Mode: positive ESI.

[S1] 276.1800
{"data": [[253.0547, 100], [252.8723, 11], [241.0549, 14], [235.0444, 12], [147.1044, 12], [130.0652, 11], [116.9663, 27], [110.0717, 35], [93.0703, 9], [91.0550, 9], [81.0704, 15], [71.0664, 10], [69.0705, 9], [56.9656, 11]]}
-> Low-mass fragments fit 130.0652 C9H8N+, 93.0703 C7H9+, 91.0550 C7H7+, 81.0704 C6H9+, 69.0705 C5H9+. Formula: undetermined. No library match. Retention time: 3.7 min.

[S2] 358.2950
{"data": [[188.0704, 38], [171.1127, 83], [146.0604, 82], [144.0808, 21], [130.0650, 85], [125.1071, 68], [118.0652, 40], [112.0396, 33], [89.0598, 62], [84.0811, 33], [72.0815, 60], [68.0501, 100], [67.0550, 36, "C5H7+"], [55.0550, 32, "C4H7+"]]}
-> Best ion formula, uncertain: C20H40NO4+. This scan alone may not settle the call. Retention time: 3.7 min.

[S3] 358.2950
{"data": [[188.0695, 38], [171.1125, 80], [146.0599, 100], [144.0811, 23, "C10H10N+"], [130.0654, 70, "C9H8N+"], [128.0707, 25, "C6H10NO2+"], [125.1074, 49], [118.0653, 20, "C8H8N+"], [84.0813, 45, "C5H10N+"], [81.0703, 20, "C6H9+"], [72.0814, 63, "C4H10N+"], [70.0659, 21, "C4H8N+"], [68.0501, 77, "C4H6N+"], [55.0551, 22, "C4H7+"]]}
-> Best ion formula, uncertain: C20H40NO4+. This scan alone may not settle the call. Retention time: 3.7 min.

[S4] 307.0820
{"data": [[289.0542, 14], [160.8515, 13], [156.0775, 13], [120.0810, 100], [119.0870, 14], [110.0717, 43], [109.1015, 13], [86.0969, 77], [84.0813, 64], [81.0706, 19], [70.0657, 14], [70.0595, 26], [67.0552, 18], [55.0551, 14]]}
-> Low-mass fragments fit 120.0810 C8H10N+, 119.0870 C9H11+, 109.1015 C8H13+, 86.0969 C5H12N+, 84.0813 C5H10N+, 81.0706 C6H9+, 70.0657 C4H8N+, 67.0552 C5H7+, 55.0551 C4H7+. Formula: undetermined. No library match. Retention time: 3.7 min.

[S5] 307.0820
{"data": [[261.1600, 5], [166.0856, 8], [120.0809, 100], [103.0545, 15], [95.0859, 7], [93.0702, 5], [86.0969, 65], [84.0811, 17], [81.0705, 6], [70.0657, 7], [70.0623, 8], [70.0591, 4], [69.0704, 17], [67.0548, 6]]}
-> Low-mass fragments fit 120.0809 C8H10N+, 103.0545 C8H7+, 95.0859 C7H11+, 93.0702 C7H9+, 86.0969 C5H12N+, 84.0811 C5H10N+, 81.0705 C6H9+, 70.0657 C4H8N+, 69.0704 C5H9+, 67.0548 C5H7+. Formula: undetermined. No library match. Retention time: 3.7 min.

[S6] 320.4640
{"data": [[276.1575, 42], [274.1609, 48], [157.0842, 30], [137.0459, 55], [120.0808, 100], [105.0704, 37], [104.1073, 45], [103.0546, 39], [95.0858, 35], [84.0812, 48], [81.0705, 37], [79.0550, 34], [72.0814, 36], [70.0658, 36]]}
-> Low-mass fragments fit 105.0704 C8H9+, 104.1073 C5H14NO+, 103.0546 C8H7+, 95.0858 C7H11+, 84.0812 C5H10N+, 81.0705 C6H9+, 79.0550 C6H7+, 72.0814 C4H10N+, 70.0658 C4H8N+. Formula: undetermined. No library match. Retention time: 3.7 min.

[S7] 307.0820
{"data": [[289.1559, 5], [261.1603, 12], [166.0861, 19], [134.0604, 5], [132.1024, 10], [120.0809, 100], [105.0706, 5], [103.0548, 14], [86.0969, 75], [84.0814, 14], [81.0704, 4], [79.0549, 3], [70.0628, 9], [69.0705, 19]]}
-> Best ion formula, uncertain: C16H11N4O3+. This spectrum alone may not be enough to confirm it. Retention time: 3.7 min.

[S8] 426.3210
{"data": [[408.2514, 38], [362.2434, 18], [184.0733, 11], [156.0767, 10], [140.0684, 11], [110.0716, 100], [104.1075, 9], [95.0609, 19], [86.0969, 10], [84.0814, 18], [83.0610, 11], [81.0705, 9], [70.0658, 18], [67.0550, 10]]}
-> Low-mass fragments fit 104.1075 C5H14NO+, 95.0609 C5H7N2+, 86.0969 C5H12N+, 84.0814 C5H10N+, 83.0610 C4H7N2+, 81.0705 C6H9+, 70.0658 C4H8N+, 67.0550 C5H7+. Formula: undetermined. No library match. Retention time: 3.7 min.

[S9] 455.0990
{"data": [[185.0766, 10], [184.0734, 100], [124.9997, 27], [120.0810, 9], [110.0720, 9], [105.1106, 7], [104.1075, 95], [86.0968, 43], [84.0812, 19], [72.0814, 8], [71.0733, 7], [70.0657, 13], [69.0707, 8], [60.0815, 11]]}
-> Low-mass fragments fit 120.0810 C8H10N+, 104.1075 C5H14NO+, 86.0968 C5H12N+, 84.0812 C5H10N+, 72.0814 C4H10N+, 70.0657 C4H8N+, 69.0707 C5H9+, 60.0815 C3H10N+. Formula: undetermined. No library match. Retention time: 3.7 min.

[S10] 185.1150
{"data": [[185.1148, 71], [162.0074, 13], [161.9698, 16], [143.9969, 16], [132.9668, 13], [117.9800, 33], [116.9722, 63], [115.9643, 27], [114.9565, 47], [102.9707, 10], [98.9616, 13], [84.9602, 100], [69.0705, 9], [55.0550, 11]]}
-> Likely inorganic or metal-containing ion. This scan alone may not settle the call. Retention time: 3.7 min.

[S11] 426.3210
{"data": [[408.2493, 42], [362.2431, 28], [184.0728, 25], [156.0767, 12], [124.9999, 8], [110.0716, 100], [104.1076, 31], [95.0608, 28], [86.0968, 18], [84.0813, 15], [83.0609, 13], [81.0704, 6, "C6H9+"], [70.0659, 6], [67.0549, 7, "C5H7+"]]}
-> Best ion formula, uncertain: C24H44NO5+. This spectrum alone may not be enough to confirm it. Retention time: 3.7 min.

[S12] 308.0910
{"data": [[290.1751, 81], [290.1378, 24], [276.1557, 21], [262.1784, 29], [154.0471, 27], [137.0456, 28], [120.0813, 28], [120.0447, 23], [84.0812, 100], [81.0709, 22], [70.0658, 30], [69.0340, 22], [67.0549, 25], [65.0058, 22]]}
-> Low-mass fragments fit 120.0813 C8H10N+, 84.0812 C5H10N+, 81.0709 C6H9+, 70.0658 C4H8N+, 67.0549 C5H7+. Formula: undetermined. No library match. Retention time: 3.6 min.

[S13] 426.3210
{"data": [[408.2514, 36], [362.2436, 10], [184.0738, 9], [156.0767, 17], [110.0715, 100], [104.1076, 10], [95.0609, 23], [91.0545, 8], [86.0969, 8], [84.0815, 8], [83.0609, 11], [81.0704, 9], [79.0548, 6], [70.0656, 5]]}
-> Low-mass fragments fit 104.1076 C5H14NO+, 95.0609 C5H7N2+, 91.0545 C7H7+, 86.0969 C5H12N+, 84.0815 C5H10N+, 83.0609 C4H7N2+, 81.0704 C6H9+, 79.0548 C6H7+, 70.0656 C4H8N+. Formula: undetermined. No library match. Retention time: 3.7 min.

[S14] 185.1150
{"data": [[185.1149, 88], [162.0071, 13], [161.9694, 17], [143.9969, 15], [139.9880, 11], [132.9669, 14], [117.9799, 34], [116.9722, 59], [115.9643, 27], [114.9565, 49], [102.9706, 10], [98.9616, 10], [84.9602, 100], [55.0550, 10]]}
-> Likely inorganic or metal-containing ion. This scan alone may not settle the call. Retention time: 3.6 min.

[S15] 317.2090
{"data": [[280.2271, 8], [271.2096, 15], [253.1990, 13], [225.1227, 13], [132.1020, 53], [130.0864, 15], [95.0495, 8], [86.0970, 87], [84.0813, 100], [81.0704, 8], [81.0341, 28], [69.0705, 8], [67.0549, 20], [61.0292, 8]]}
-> Low-mass fragments fit 86.0970 C5H12N+, 84.0813 C5H10N+, 81.0704 C6H9+, 69.0705 C5H9+, 67.0549 C5H7+, 61.0292 C2H5O2+. Formula: undetermined. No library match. Retention time: 3.6 min.

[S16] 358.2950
{"data": [[340.2110, 34], [268.1905, 77], [171.1126, 80], [146.0601, 100], [130.0652, 74, "C9H8N+"], [118.0655, 38, "C8H8N+"], [107.0861, 38, "C8H11+"], [104.1074, 33, "C5H14NO+"], [91.0547, 40, "C7H7+"], [86.0967, 65, "C5H12N+"], [84.0813, 39, "C5H10N+"], [72.0813, 83, "C4H10N+"], [70.0657, 67, "C4H8N+"], [68.0501, 96, "C4H6N+"]]}
-> Best ion formula, uncertain: C20H40NO4+. This scan alone may not settle the call. Retention time: 3.7 min.

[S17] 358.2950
{"data": [[229.1179, 40], [188.0701, 37], [171.1126, 95], [168.0803, 35], [146.0602, 74], [130.0649, 100], [125.1074, 70], [118.0652, 20], [89.0600, 43], [86.0969, 20], [84.0811, 44], [72.0812, 57], [68.0502, 95], [55.0549, 18, "C4H7+"]]}
-> Best ion formula, uncertain: C20H40NO4+. This scan alone may not settle the call. Retention time: 3.7 min.

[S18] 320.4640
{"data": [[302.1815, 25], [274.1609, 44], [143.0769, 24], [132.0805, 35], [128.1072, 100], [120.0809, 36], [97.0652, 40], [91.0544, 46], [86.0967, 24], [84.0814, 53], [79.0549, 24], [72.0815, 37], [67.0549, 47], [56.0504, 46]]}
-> Low-mass fragments fit 120.0809 C8H10N+, 91.0544 C7H7+, 86.0967 C5H12N+, 84.0814 C5H10N+, 79.0549 C6H7+, 72.0815 C4H10N+, 67.0549 C5H7+, 56.0504 C3H6N+. Formula: undetermined. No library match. Retention time: 3.7 min.

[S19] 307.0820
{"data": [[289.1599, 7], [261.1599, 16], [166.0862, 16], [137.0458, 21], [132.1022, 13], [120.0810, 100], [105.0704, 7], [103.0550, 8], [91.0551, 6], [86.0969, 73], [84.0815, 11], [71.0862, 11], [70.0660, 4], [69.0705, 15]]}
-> Best ion formula, uncertain: C16H11N4O3+. This spectrum alone may not be enough to confirm it. Retention time: 3.7 min.

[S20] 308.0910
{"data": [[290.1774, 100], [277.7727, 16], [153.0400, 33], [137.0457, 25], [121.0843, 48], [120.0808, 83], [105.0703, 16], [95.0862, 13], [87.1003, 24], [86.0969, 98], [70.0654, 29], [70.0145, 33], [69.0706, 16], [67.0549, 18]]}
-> Low-mass fragments fit 105.0703 C8H9+, 95.0862 C7H11+, 86.0969 C5H12N+, 70.0654 C4H8N+, 69.0706 C5H9+, 67.0549 C5H7+. Formula: undetermined. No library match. Retention time: 3.7 min.

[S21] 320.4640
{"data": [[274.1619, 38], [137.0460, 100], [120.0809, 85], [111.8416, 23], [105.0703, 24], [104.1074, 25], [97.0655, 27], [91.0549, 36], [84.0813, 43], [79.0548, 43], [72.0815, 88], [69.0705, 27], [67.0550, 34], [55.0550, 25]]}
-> Low-mass fragments fit 120.0809 C8H10N+, 105.0703 C8H9+, 104.1074 C5H14NO+, 91.0549 C7H7+, 84.0813 C5H10N+, 79.0548 C6H7+, 72.0815 C4H10N+, 69.0705 C5H9+, 67.0550 C5H7+, 55.0550 C4H7+. Formula: undetermined. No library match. Retention time: 3.7 min.

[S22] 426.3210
{"data": [[408.2511, 41], [362.2434, 22], [184.0734, 29], [156.0774, 15], [110.0715, 100], [104.1073, 26], [95.0610, 24], [91.0548, 7, "C7H7+"], [86.0969, 16], [84.0815, 17], [83.0609, 7], [81.0706, 7, "C6H9+"], [70.0658, 9], [67.0549, 8, "C5H7+"]]}
-> Best ion formula, uncertain: C24H44NO5+. This spectrum alone may not be enough to confirm it. Retention time: 3.7 min.

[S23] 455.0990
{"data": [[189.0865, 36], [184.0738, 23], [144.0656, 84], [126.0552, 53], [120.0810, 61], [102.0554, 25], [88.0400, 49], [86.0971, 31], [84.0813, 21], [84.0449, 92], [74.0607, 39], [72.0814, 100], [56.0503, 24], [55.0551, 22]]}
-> Low-mass fragments fit 120.0810 C8H10N+, 102.0554 C4H8NO2+, 88.0400 C3H6NO2+, 86.0971 C5H12N+, 84.0813 C5H10N+, 84.0449 C4H6NO+, 74.0607 C3H8NO+, 72.0814 C4H10N+, 56.0503 C3H6N+, 55.0551 C4H7+. Formula: undetermined. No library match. Retention time: 3.6 min.

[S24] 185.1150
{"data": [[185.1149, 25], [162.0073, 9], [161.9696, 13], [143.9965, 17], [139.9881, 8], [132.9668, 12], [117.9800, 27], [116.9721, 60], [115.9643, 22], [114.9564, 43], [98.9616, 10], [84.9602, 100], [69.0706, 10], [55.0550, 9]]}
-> Likely inorganic or metal-containing ion. This scan alone may not settle the call. Retention time: 3.7 min.

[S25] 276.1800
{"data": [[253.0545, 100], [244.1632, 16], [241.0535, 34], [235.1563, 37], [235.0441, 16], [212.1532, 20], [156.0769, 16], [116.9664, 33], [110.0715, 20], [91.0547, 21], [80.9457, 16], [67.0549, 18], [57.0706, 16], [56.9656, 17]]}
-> Best ion formula, uncertain: C13H26NO5+. This spectrum alone may not be enough to confirm it. Retention time: 3.7 min.

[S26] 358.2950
{"data": [[326.1707, 31], [171.1134, 59], [146.0602, 34], [130.0654, 100, "C9H8N+"], [125.1076, 32], [120.0811, 28, "C8H10N+"], [86.0968, 33, "C5H12N+"], [84.0813, 34, "C5H10N+"], [81.0704, 30, "C6H9+"], [72.0814, 60, "C4H10N+"], [70.0659, 36, "C4H8N+"], [69.0342, 28, "C4H5O+"], [68.0501, 78, "C4H6N+"], [55.0552, 28, "C4H7+"]]}
-> Best ion formula, uncertain: C20H40NO4+. This scan alone may not settle the call. Retention time: 3.6 min.

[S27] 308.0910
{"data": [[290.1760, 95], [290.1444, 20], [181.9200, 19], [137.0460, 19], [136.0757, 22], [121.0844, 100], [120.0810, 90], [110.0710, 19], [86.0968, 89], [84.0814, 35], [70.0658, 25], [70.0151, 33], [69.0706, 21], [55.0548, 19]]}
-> Low-mass fragments fit 120.0810 C8H10N+, 86.0968 C5H12N+, 84.0814 C5H10N+, 70.0658 C4H8N+, 69.0706 C5H9+, 55.0548 C4H7+. Formula: undetermined. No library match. Retention time: 3.7 min.

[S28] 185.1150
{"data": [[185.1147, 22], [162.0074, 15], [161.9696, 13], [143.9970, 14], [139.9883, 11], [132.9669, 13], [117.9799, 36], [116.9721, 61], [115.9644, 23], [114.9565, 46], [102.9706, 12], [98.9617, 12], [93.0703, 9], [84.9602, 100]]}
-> Likely inorganic or metal-containing ion. This scan alone may not settle the call. Retention time: 3.7 min.

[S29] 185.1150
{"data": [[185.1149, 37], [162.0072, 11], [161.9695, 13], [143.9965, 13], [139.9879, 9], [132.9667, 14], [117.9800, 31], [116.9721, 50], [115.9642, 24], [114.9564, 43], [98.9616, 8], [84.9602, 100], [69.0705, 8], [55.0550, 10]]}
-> Likely inorganic or metal-containing ion. This scan alone may not settle the call. Retention time: 3.7 min.

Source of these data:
Organism or sample type: Papio
Instrument: Q Exactive
Study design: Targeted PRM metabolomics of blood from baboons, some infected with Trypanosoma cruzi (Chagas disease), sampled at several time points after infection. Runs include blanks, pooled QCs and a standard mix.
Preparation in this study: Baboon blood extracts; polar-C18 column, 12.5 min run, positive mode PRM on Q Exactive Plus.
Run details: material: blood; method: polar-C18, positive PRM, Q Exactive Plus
Dataset: Massive UTEP BB Pos PRM 04192019
